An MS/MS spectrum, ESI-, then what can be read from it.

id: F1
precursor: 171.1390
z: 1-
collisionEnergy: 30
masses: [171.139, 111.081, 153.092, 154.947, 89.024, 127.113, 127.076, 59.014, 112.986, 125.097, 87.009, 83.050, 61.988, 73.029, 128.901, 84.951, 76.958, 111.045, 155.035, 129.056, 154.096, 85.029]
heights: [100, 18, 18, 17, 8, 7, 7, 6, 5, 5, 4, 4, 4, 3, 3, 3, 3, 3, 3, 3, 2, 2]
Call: Ion formula C10H19O2-; adduct and structure open. Retention time: 725 s.

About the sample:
Organism or sample type: Homo sapiens
MS platform: Thermo Q Exactive Orbitrap
Study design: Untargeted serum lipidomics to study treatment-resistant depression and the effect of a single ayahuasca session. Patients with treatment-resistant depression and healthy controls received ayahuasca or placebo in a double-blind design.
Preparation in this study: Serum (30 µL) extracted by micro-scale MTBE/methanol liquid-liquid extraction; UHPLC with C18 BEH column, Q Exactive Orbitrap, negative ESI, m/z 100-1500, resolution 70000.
Material: blood serum
Clinical group: healthy control
Run details: chromatography: Reversed phase; ACQUITY UPLC BEH C18 (50 x 2.1 mm, 1.7 µm); treatment: C
Project: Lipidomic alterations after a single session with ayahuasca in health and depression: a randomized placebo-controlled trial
